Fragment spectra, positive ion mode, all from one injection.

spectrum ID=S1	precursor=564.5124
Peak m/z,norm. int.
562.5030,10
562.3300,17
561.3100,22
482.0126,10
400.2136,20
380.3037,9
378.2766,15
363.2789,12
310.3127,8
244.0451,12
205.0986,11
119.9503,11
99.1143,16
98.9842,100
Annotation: Best ion formula, uncertain: C32H71NO4P+. Elutes at 10.2 min.

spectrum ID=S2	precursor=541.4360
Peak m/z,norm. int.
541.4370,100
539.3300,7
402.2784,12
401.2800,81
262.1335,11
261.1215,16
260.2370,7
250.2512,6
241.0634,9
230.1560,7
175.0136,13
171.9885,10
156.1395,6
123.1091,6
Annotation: Best ion formula, uncertain: C30H63NaO4P+. This ion alone may not settle the call. Elutes at 10.2 min.
Peaks: 541.4370 = precursor | 401.2800 = C20H43NaO4P+ (C10H20 lost) | 261.1215 = C10H23NaO4P+ | 175.0136 = C4H9NaO4P+

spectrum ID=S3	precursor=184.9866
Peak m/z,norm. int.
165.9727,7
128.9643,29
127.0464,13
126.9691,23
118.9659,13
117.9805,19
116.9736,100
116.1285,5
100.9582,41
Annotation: Reads as inorganic or metal-containing ion. Elutes at 10.2 min.

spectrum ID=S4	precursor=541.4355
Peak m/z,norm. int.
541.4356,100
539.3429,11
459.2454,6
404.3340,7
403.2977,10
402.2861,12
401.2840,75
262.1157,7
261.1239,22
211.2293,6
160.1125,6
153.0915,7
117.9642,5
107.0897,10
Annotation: Best ion formula, uncertain: C30H63NaO4P+. This ion alone may not settle the call. Elutes at 10.2 min.

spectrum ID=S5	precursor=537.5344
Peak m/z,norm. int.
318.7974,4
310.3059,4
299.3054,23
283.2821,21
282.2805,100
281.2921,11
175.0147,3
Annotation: Tentatively N-[2-(hexadecanoylamino)ethyl]hexadecanamide, CCCCCCCCCCCCCCCC(=O)NCCNC(=O)CCCCCCCCCCCCCCC or a related isomer (C34H68N2O2, [M+H]+). Likely class: Fatty Acyls. This scan alone may not settle the call. Elutes at 10.4 min.
Possible structures for C34H68N2O2 [M+H]+ (probability): N-[2-(hexadecanoylamino)ethyl]hexadecanamide, CCCCCCCCCCCCCCCC(=O)NCCNC(=O)CCCCCCCCCCCCCCC, p=0.59 | something else, p=0.41
Peaks: 299.3054 = C18H39N2O+ | 282.2805 = C18H36NO+

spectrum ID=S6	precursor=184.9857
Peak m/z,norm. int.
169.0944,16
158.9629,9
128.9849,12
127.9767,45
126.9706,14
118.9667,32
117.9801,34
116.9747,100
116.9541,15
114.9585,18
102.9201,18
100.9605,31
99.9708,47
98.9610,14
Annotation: Reads as inorganic or metal-containing ion. This scan alone may not settle the call. Elutes at 10.4 min.

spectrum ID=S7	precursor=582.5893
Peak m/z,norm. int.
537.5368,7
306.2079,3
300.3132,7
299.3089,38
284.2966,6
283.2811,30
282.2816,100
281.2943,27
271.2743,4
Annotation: Best ion formula, uncertain: C36H76N3O2+. This scan alone may not settle the call. Elutes at 10.4 min.

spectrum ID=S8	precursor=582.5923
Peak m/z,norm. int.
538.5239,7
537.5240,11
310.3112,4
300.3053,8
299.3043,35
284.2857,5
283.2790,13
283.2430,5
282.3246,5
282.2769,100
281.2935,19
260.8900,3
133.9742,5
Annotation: Best ion formula, uncertain: C36H76N3O2+. Elutes at 10.4 min.
Possible structures for C36H72N2O2 [M+NH4]+ (probability): N-[2-(hexadecanoylamino)ethyl]octadecanamide, CCCCCCCCCCCCCCCCCC(=O)NCCNC(=O)CCCCCCCCCCCCCCC, p=0.48 | something else, p=0.52
Peaks: 310.3112 = C20H40NO+ | 299.3043 = C18H39N2O+ | 283.2430 = C21H31+ | 282.2769 = C18H36NO+ | 281.2935 = C18H37N2+

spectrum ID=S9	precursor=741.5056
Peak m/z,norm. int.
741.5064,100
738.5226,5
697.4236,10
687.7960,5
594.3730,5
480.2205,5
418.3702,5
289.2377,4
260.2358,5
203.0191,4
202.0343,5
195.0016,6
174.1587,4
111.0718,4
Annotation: By mass alone: 174.1587 C8H20N3O+. No formula scored well. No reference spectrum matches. Elutes at 10.4 min.

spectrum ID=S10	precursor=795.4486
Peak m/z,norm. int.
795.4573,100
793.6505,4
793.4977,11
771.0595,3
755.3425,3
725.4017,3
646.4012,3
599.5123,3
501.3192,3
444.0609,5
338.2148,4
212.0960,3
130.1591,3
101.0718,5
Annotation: By mass alone: 130.1591 C8H20N+, 101.0718 C4H9N2O+. No formula scored well. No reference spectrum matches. Elutes at 10.5 min.

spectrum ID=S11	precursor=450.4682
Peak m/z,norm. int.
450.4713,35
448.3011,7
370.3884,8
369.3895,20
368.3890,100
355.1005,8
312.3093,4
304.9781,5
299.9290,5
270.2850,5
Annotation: C30H60NO+; most likely C30H59NO as [M+H]+. No structure assigned. Likely class: Fatty Acyls. This scan alone may not settle the call. Elutes at 10.6 min.
Possible structures for C30H59NO [M+H]+ (probability): CCCCCCCCCCCCCCCCCCCCCCCC(=O)NC1CCCCC1 (in silico), p=0.18 | something else, p=0.82
Peaks: 450.4713 = precursor | 368.3890 = C24H50NO+ (C6H10 lost)

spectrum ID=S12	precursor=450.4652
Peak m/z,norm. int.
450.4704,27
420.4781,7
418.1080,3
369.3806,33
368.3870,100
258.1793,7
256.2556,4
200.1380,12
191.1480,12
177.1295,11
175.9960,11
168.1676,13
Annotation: C30H60NO+; most likely C30H59NO as [M+H]+. No structure assigned. Likely class: Fatty Acyls. This scan alone may not settle the call. Elutes at 10.6 min.
Peaks: 450.4704 = precursor | 368.3870 = C24H50NO+ (C6H10 lost)

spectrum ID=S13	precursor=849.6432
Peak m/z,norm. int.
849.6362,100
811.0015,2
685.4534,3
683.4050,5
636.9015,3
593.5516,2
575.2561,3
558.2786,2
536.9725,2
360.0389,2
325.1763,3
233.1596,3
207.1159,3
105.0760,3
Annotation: Best ion formula, uncertain: C48H90NaO10+. This ion alone may not settle the call. Elutes at 10.7 min.

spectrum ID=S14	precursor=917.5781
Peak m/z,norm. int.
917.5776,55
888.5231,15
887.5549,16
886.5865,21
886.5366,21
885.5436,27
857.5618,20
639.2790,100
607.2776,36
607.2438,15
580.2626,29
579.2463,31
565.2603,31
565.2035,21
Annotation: Neutral losses: CH5N to 886.5366, C2H4O2 to 857.5618. No formula scored well. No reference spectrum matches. Elutes at 10.9 min.

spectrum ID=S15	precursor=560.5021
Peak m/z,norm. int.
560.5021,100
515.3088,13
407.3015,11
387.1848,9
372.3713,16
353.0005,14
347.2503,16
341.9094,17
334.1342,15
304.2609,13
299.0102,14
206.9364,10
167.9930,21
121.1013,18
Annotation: Ion formula C34H67NNaO3+; adduct and structure open. This ion alone may not settle the call. Elutes at 11.0 min.

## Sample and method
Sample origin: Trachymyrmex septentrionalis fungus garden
Acquired on: maXis
Study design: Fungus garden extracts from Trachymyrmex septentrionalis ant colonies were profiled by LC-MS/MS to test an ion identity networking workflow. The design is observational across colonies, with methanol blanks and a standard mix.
Extract: dichloromethane-methanol 2:1
Material: fungus garden
Method: reverse phase C18, ESI positive, maXis Q-TOF
Latitude and longitude as deposited: 34.68 N, 78.60 W
Title: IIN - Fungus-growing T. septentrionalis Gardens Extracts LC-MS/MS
Keywords: Trachymyrmex septentrionalis, Fungus-growing ants
